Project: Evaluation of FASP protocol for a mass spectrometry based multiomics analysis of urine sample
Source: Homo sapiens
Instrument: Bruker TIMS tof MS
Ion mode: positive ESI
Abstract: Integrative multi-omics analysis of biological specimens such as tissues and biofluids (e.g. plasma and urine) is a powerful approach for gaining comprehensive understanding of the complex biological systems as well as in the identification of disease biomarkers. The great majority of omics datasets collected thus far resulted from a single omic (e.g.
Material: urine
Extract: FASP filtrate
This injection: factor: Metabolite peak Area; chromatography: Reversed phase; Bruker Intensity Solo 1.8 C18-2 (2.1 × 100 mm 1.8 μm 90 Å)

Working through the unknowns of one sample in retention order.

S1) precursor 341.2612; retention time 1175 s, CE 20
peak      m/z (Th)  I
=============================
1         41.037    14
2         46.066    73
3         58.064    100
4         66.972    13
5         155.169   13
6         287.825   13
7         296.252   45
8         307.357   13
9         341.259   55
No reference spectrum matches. Candidate ion formulas, none certain: C19H37N2OS+, score 0.42. Low-mass fragments fit 58.064 C3H8N+, 46.066 C2H8N+, 41.037 C3H5+.

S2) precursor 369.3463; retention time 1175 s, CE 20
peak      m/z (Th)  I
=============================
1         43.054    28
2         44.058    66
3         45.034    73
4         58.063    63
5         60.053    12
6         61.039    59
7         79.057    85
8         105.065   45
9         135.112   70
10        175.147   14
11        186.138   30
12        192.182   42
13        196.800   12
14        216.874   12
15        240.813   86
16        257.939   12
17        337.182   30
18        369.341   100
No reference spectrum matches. No formula scored well. Low-mass fragments fit 58.063 C3H8N+, 45.034 C2H5O+, 43.054 C3H7+. The spectrum may be mixed.

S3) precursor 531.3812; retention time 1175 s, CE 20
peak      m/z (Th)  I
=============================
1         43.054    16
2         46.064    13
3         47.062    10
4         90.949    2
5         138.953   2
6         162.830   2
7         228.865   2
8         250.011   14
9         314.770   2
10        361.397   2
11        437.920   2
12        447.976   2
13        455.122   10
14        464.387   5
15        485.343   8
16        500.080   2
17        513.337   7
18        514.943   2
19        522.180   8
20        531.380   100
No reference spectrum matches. No formula scored well. Neutral losses: C2H6O to 485.343. Low-mass fragments fit 46.064 C2H8N+, 43.054 C3H7+.

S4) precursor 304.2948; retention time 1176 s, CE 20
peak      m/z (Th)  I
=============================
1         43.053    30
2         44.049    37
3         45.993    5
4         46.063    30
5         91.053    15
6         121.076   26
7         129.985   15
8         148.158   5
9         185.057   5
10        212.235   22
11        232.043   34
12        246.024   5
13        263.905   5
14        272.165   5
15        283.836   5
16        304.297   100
Tentatively Benzododecinium, CCCCCCCCCCCC[N+](C)(C)Cc1ccccc1 or a related isomer (C21H38N, [M]+). Likely class: Benzene and substituted derivatives. This scan alone may not settle the call. Estimated probability 0.60.
Candidates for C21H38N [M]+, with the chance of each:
  Benzododecinium, CCCCCCCCCCCC[N+](C)(C)Cc1ccccc1 0.60
  other 0.40
Peak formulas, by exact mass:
  43.053: C3H7+
  44.049: C2H6N+
  46.063: C2H8N+
  91.053: C7H7+
  212.235: C14H30N+ loss of C7H8
  304.297: C21H38N+ (precursor)

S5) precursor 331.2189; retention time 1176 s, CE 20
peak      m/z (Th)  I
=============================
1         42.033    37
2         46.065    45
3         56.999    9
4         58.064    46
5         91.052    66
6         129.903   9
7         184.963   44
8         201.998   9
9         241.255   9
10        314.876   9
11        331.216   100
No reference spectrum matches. Candidate ion formulas, none certain: C16H31N2O5+, score 0.35. Low-mass fragments fit 58.064 C3H8N+, 56.999 C2HO2+, 46.065 C2H8N+, 42.033 C2H4N+.

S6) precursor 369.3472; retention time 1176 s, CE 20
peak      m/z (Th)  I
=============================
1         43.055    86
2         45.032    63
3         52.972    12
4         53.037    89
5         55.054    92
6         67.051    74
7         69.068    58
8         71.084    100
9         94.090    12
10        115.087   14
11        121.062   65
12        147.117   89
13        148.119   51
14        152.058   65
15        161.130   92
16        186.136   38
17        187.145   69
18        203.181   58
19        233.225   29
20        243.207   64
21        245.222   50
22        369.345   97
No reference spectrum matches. Candidate ion formulas, none certain: C27H45+, score 0.39; C22H45N2O2+, score 0.17. Low-mass fragments fit 147.117 C11H15+, 115.087 C5H11N2O+, 71.084 C5H11+, 69.068 C5H9+, 55.054 C4H7+, 45.032 C2H5O+, 43.055 C3H7+.

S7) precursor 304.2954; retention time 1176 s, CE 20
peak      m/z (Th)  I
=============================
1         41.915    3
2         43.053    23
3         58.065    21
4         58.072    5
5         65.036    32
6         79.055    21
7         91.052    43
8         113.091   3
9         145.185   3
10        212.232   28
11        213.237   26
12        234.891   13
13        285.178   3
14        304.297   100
Tentatively Benzododecinium, CCCCCCCCCCCC[N+](C)(C)Cc1ccccc1 or a related isomer (C21H38N, [M]+). Likely class: Benzene and substituted derivatives. Estimated probability 0.56.
Candidates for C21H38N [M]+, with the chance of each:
  Benzododecinium, CCCCCCCCCCCC[N+](C)(C)Cc1ccccc1 0.56
  other 0.44
Peak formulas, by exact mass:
  43.053: C3H7+
  58.065: C3H8N+
  79.055: C6H7+
  91.052: C7H7+
  304.297: C21H38N+ (precursor)

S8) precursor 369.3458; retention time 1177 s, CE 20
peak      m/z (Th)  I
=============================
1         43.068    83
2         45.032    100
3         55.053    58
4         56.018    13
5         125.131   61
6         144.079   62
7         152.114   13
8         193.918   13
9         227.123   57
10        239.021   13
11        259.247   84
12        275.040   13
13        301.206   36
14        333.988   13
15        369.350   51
Ion formula probably C27H45+. May be an in-source fragment. Much of the strong signal is not assigned to this ion.

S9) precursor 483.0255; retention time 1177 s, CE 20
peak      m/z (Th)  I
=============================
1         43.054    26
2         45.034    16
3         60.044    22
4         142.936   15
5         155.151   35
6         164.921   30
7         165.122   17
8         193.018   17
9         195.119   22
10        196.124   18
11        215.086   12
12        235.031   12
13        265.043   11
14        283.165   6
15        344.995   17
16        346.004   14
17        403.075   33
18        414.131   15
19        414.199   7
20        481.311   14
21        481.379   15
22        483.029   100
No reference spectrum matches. No formula scored well. Low-mass fragments fit 60.044 C2H6NO+, 45.034 C2H5O+, 43.054 C3H7+.

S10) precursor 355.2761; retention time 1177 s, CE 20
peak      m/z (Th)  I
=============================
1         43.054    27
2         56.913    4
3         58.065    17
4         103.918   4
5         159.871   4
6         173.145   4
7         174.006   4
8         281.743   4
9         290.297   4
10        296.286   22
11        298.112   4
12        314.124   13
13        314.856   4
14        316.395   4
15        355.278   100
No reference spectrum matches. No formula scored well. Low-mass fragments fit 58.065 C3H8N+, 43.054 C3H7+.

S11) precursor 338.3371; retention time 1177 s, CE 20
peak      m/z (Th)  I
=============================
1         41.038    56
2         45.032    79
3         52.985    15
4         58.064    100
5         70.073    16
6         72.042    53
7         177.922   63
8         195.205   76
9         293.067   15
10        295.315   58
Ion formula probably C22H44NO+. This scan alone may not settle the call. Estimated probability 0.75.
Peak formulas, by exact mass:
  41.038: C3H5+
  45.032: C2H5O+
  58.064: C3H8N+
  72.042: C3H6NO+

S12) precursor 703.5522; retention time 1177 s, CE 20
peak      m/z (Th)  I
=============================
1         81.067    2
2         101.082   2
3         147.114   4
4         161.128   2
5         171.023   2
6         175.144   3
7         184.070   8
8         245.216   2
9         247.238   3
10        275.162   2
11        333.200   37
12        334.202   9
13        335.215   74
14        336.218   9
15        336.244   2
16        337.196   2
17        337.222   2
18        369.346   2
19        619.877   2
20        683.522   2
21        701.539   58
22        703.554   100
C45H76NaO4+; most likely C45H76O4 as [M+Na]+. No structure assigned. This scan alone may not settle the call. Estimated probability 0.70.
Peak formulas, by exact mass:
  333.200: C18H30NaO4+
  335.215: C18H32NaO4+
  703.554: C45H76NaO4+ (precursor)

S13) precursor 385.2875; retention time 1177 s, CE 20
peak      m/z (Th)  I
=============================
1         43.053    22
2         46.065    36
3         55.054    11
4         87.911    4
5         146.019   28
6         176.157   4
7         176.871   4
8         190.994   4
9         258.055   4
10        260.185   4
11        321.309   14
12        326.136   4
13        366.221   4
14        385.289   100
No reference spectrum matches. No formula scored well. Low-mass fragments fit 55.054 C4H7+, 46.065 C2H8N+, 43.053 C3H7+.

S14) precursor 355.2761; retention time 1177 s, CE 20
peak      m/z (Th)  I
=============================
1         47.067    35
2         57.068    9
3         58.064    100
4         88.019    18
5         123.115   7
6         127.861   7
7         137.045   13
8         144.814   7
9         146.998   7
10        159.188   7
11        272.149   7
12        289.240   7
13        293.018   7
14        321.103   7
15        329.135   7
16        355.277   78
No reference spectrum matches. No formula scored well. Low-mass fragments fit 58.064 C3H8N+, 57.068 C4H9+.

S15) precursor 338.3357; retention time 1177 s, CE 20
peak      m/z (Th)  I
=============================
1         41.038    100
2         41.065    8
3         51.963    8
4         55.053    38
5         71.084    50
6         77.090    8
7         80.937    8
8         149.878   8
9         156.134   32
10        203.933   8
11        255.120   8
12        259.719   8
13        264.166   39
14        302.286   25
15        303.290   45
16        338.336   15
Ion formula probably C22H44NO+. This scan alone may not settle the call. Estimated probability 0.72.
Peak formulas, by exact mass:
  41.038: C3H5+
  55.053: C4H7+
  71.084: C5H11+
  338.336: C22H44NO+ (precursor)

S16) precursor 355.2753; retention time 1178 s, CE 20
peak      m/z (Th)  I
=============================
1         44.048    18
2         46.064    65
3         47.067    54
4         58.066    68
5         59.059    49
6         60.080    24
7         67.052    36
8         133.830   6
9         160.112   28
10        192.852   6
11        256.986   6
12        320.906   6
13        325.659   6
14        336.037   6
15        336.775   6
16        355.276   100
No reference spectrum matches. No formula scored well. Low-mass fragments fit 60.080 C3H10N+, 59.059 C2H7N2+, 58.066 C3H8N+, 46.064 C2H8N+, 44.048 C2H6N+.

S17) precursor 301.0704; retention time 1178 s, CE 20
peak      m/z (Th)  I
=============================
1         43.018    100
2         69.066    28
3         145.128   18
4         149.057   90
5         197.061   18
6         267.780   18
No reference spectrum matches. Candidate ion formulas, none certain: C16H13O6+, score 0.23; C13H17O6S+, score 0.15. Low-mass fragments fit 43.018 C2H3O+.

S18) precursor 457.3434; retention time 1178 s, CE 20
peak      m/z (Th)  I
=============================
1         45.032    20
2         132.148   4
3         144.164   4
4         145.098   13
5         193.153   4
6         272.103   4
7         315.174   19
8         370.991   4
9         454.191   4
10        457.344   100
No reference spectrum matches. No formula scored well. Low-mass fragments fit 132.148 C6H18N3+, 45.032 C2H5O+.

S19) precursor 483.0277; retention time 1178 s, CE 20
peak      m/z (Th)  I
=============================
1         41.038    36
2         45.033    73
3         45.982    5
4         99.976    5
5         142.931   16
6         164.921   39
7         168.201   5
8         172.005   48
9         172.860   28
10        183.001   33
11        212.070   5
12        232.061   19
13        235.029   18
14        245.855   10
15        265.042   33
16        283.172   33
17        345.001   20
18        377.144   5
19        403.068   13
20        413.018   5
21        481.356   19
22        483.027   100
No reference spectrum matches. No formula scored well. Low-mass fragments fit 45.033 C2H5O+, 41.038 C3H5+.

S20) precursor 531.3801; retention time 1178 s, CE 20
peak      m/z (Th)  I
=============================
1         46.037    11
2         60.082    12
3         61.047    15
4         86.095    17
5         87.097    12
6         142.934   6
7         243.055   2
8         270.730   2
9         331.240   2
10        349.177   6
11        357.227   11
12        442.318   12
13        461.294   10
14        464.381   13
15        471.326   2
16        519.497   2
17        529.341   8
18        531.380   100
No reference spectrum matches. No formula scored well. Low-mass fragments fit 86.095 C5H12N+, 60.082 C3H10N+.

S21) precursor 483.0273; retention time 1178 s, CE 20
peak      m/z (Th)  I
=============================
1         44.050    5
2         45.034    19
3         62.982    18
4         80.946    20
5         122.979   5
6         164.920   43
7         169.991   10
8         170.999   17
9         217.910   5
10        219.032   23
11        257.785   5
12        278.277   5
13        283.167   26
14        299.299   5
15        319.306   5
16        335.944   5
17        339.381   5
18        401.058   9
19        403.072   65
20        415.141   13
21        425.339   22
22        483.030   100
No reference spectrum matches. No formula scored well. Neutral losses: SO3 to 403.072. Low-mass fragments fit 45.034 C2H5O+, 44.050 C2H6N+.

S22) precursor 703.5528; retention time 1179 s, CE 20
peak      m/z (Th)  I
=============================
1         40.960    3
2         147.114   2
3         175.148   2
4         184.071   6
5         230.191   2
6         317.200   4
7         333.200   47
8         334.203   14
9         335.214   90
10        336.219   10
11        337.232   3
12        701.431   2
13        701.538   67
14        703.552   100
C45H76NaO4+; most likely C45H76O4 as [M+Na]+. No structure assigned. This scan alone may not settle the call. Estimated probability 0.70.
Peak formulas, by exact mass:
  333.200: C18H30NaO4+
  335.214: C18H32NaO4+
  703.552: C45H76NaO4+ (precursor)
